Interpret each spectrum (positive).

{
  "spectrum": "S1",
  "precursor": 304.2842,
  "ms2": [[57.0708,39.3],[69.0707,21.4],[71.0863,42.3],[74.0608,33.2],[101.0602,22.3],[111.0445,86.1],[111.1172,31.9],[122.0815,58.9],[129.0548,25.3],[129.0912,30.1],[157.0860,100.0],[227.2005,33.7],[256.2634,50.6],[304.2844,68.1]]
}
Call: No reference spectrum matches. No formula scored well. By mass alone: 122.0815 C4H12NO3+, 101.0602 C5H9O2+, 74.0608 C3H8NO+, 71.0863 C5H11+, 69.0707 C5H9+, 57.0708 C4H9+. Retention 1408 s.

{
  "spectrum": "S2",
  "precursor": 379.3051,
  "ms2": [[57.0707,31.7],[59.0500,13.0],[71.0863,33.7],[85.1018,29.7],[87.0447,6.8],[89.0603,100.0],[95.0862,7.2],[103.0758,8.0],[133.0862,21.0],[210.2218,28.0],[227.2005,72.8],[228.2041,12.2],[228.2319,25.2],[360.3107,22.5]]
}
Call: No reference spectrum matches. No formula scored well. By mass alone: 103.0758 C5H11O2+, 95.0862 C7H11+, 89.0603 C4H9O2+, 87.0447 C4H7O2+, 85.1018 C6H13+, 71.0863 C5H11+, 59.0500 C3H7O+, 57.0707 C4H9+. Retention 1409 s.

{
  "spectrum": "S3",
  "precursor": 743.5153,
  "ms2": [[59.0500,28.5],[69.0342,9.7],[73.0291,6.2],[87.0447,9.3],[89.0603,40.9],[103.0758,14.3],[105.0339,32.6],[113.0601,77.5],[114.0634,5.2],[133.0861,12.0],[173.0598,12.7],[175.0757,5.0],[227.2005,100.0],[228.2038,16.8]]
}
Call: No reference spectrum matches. No formula scored well. By mass alone: 113.0601 C6H9O2+, 103.0758 C5H11O2+, 89.0603 C4H9O2+, 87.0447 C4H7O2+, 73.0291 C3H5O2+, 69.0342 C4H5O+, 59.0500 C3H7O+. Retention 1409 s.

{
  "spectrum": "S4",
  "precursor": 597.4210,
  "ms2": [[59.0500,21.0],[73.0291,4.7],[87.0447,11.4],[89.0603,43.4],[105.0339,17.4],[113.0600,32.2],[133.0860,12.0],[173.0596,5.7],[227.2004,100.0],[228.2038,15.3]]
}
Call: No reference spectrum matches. No formula scored well. By mass alone: 113.0600 C6H9O2+, 89.0603 C4H9O2+, 87.0447 C4H7O2+, 59.0500 C3H7O+. Retention 1409 s.

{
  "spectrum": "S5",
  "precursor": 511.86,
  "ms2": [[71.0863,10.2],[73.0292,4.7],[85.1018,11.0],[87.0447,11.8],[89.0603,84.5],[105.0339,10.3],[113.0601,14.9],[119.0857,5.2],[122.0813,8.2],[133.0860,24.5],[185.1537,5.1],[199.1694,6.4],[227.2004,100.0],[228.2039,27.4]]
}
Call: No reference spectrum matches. No formula scored well. By mass alone: 122.0813 C4H12NO3+, 119.0857 C9H11+, 113.0601 C6H9O2+, 89.0603 C4H9O2+, 87.0447 C4H7O2+, 85.1018 C6H13+, 71.0863 C5H11+. Retention 1410 s.

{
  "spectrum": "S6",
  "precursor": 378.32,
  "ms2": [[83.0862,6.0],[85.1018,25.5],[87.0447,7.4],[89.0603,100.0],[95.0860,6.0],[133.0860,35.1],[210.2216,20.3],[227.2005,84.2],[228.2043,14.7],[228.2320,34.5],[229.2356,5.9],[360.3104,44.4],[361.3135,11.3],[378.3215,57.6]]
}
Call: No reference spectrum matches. No formula scored well. By mass alone: 95.0860 C7H11+, 89.0603 C4H9O2+, 87.0447 C4H7O2+, 85.1018 C6H13+, 83.0862 C6H11+. Retention 1410 s.

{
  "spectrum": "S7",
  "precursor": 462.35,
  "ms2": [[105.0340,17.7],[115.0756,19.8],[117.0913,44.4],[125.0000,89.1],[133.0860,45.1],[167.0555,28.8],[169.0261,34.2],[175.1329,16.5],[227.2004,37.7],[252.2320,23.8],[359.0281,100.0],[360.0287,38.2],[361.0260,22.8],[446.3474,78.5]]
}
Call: Reads as siloxane background ion. Estimated probability 0.95. Retention 1410 s.

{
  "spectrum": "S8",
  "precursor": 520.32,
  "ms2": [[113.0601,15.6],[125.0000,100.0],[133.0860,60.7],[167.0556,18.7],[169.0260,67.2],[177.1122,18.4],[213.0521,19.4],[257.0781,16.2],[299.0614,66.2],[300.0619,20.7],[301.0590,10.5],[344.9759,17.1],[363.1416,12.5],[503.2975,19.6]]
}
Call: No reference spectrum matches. No formula scored well. By mass alone: 113.0601 C6H9O2+. Retention 1410 s.

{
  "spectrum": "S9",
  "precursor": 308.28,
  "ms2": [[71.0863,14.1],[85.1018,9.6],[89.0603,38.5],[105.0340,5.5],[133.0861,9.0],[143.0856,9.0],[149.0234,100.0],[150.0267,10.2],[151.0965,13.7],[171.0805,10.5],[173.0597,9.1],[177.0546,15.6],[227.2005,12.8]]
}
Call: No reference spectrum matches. No formula scored well. By mass alone: 89.0603 C4H9O2+, 85.1018 C6H13+, 71.0863 C5H11+. Retention 1411 s.

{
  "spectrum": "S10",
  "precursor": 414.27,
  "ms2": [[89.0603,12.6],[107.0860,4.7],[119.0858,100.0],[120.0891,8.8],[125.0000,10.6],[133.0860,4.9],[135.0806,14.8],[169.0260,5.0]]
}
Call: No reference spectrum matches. No formula scored well. By mass alone: 119.0858 C9H11+, 89.0603 C4H9O2+. Retention 1411 s.

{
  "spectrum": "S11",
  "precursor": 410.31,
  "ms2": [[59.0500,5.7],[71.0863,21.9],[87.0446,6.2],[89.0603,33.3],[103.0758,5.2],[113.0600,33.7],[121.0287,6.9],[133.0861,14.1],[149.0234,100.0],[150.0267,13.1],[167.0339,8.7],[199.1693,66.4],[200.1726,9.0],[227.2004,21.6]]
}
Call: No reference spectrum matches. No formula scored well. By mass alone: 113.0600 C6H9O2+, 103.0758 C5H11O2+, 89.0603 C4H9O2+, 87.0446 C4H7O2+, 71.0863 C5H11+, 59.0500 C3H7O+. Retention 1412 s.

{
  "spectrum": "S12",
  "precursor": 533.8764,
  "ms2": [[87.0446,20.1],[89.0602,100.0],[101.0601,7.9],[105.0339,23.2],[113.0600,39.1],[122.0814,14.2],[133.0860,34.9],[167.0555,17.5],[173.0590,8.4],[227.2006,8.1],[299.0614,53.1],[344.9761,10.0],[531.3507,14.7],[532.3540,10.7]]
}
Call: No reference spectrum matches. No formula scored well. By mass alone: 122.0814 C4H12NO3+, 113.0600 C6H9O2+, 101.0601 C5H9O2+, 89.0602 C4H9O2+, 87.0446 C4H7O2+. Retention 1413 s.

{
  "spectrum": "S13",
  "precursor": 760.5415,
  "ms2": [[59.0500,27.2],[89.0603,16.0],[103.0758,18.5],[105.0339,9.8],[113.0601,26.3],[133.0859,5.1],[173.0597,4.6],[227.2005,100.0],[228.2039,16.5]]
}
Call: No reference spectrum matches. No formula scored well. By mass alone: 113.0601 C6H9O2+, 103.0758 C5H11O2+, 89.0603 C4H9O2+, 59.0500 C3H7O+. Retention 1414 s.

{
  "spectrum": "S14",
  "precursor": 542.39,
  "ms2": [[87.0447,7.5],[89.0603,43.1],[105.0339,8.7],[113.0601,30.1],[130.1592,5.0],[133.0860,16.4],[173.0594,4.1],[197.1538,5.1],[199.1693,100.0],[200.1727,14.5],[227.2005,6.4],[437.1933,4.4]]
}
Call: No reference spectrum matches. No formula scored well. By mass alone: 130.1592 C8H20N+, 113.0601 C6H9O2+, 89.0603 C4H9O2+, 87.0447 C4H7O2+. Retention 1414 s.

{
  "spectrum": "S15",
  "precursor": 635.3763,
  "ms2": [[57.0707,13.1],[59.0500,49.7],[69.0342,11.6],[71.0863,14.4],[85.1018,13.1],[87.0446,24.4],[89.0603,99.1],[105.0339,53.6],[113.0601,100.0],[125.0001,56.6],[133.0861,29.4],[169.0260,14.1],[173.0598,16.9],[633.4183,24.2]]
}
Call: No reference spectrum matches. No formula scored well. By mass alone: 113.0601 C6H9O2+, 89.0603 C4H9O2+, 87.0446 C4H7O2+, 85.1018 C6H13+, 71.0863 C5H11+, 69.0342 C4H5O+, 59.0500 C3H7O+, 57.0707 C4H9+. Retention 1414 s.

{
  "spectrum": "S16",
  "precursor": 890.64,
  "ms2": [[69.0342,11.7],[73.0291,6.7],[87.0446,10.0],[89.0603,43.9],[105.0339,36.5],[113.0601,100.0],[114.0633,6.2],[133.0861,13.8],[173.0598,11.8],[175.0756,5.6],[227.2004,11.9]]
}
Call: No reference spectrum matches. No formula scored well. By mass alone: 113.0601 C6H9O2+, 89.0603 C4H9O2+, 87.0446 C4H7O2+, 73.0291 C3H5O2+, 69.0342 C4H5O+. Retention 1414 s.

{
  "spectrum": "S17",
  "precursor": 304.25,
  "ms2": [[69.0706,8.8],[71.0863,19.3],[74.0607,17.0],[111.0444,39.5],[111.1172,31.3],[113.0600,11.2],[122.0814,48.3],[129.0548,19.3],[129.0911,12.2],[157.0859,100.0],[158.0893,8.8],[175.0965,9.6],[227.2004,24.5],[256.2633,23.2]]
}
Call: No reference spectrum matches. No formula scored well. By mass alone: 122.0814 C4H12NO3+, 111.1172 C8H15+, 74.0607 C3H8NO+, 71.0863 C5H11+, 69.0706 C5H9+. Retention 1415 s.

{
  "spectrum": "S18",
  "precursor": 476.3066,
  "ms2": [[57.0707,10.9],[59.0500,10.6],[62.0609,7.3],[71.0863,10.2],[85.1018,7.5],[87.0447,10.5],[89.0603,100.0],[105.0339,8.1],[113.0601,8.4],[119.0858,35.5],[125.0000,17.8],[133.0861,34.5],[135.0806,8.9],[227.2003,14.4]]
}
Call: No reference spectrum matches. No formula scored well. By mass alone: 119.0858 C9H11+, 113.0601 C6H9O2+, 89.0603 C4H9O2+, 87.0447 C4H7O2+, 85.1018 C6H13+, 71.0863 C5H11+, 62.0609 C2H8NO+, 59.0500 C3H7O+, 57.0707 C4H9+. Retention 1418 s.

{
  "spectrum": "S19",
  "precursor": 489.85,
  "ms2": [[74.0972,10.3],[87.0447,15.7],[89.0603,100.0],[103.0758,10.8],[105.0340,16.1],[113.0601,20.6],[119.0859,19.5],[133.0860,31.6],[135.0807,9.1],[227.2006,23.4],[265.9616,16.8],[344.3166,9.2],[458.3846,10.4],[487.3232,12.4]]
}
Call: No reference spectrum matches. No formula scored well. By mass alone: 135.0807 C9H11O+, 119.0859 C9H11+, 113.0601 C6H9O2+, 103.0758 C5H11O2+, 89.0603 C4H9O2+, 87.0447 C4H7O2+, 74.0972 C4H12N+. Retention 1420 s.

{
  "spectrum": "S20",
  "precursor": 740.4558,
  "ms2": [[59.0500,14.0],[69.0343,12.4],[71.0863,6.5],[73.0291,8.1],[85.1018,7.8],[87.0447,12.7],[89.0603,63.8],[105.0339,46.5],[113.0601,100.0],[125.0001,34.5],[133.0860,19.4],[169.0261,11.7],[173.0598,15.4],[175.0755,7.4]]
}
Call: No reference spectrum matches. No formula scored well. By mass alone: 113.0601 C6H9O2+, 89.0603 C4H9O2+, 87.0447 C4H7O2+, 85.1018 C6H13+, 73.0291 C3H5O2+, 71.0863 C5H11+, 69.0343 C4H5O+, 59.0500 C3H7O+. Retention 1420 s.

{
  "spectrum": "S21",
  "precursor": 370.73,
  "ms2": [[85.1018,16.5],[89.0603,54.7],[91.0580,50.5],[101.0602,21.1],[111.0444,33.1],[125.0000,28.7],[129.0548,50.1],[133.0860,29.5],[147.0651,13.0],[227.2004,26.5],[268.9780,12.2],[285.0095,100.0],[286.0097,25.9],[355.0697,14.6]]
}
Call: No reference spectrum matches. No formula scored well. By mass alone: 111.0444 C6H7O2+, 101.0602 C5H9O2+, 89.0603 C4H9O2+, 85.1018 C6H13+. Retention 1420 s.

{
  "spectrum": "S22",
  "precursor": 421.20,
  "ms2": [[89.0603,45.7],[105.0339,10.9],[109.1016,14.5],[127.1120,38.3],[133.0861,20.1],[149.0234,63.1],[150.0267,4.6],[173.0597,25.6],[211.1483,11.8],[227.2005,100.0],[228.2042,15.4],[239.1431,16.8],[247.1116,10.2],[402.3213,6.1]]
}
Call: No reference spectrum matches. No formula scored well. By mass alone: 109.1016 C8H13+, 89.0603 C4H9O2+. Retention 1422 s.

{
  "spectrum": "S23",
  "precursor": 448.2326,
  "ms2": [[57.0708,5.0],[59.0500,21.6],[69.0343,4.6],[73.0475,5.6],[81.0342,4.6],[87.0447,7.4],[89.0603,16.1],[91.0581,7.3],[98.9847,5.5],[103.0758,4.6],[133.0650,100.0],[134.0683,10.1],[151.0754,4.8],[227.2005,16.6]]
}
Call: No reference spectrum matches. No formula scored well. By mass alone: 89.0603 C4H9O2+, 87.0447 C4H7O2+, 59.0500 C3H7O+. Retention 1422 s.

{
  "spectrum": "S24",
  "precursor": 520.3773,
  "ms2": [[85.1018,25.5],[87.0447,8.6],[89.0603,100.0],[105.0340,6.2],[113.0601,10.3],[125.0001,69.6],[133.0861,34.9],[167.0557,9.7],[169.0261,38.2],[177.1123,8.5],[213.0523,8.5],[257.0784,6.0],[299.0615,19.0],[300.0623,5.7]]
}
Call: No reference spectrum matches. No formula scored well. By mass alone: 113.0601 C6H9O2+, 89.0603 C4H9O2+, 87.0447 C4H7O2+, 85.1018 C6H13+. Retention 1424 s.

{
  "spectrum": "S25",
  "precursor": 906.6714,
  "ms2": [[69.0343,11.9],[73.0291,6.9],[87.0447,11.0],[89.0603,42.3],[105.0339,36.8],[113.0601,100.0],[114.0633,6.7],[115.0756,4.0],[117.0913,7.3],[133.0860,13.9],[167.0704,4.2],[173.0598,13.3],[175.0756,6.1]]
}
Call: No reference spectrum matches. No formula scored well. By mass alone: 117.0913 C6H13O2+, 113.0601 C6H9O2+, 89.0603 C4H9O2+, 87.0447 C4H7O2+, 73.0291 C3H5O2+, 69.0343 C4H5O+. Retention 1424 s.

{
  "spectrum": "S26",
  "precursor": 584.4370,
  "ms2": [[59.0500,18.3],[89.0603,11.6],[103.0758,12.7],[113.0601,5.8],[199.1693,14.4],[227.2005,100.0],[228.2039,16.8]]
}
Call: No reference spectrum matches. No formula scored well. By mass alone: 113.0601 C6H9O2+, 103.0758 C5H11O2+, 89.0603 C4H9O2+, 59.0500 C3H7O+. Retention 1425 s.

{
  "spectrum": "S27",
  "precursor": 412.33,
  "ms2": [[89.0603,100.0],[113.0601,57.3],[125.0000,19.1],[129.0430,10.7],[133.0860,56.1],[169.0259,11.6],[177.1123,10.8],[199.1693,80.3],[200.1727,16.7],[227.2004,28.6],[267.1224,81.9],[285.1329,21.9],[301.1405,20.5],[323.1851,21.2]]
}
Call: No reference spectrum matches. No formula scored well. By mass alone: 113.0601 C6H9O2+, 89.0603 C4H9O2+. Retention 1425 s.

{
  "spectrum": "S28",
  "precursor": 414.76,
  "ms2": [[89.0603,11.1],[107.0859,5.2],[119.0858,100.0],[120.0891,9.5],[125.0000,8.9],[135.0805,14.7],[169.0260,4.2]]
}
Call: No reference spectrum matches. No formula scored well. By mass alone: 119.0858 C9H11+, 107.0859 C8H11+, 89.0603 C4H9O2+. Retention 1426 s.

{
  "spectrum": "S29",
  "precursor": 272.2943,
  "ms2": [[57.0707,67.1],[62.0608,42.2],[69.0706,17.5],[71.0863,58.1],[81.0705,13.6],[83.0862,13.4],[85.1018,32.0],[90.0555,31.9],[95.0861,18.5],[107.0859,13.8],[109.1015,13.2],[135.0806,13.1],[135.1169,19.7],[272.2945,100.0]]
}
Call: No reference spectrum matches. No formula scored well. By mass alone: 85.1018 C6H13+, 71.0863 C5H11+, 69.0706 C5H9+, 62.0608 C2H8NO+, 57.0707 C4H9+. Retention 1427 s.

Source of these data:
Organism or sample type: Theonella swinhoei
Mass spectrometer: Q Exactive
Preparation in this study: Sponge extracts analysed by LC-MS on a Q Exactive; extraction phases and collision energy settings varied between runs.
Title: Theonella swinhoei (white chemotype)
Accession: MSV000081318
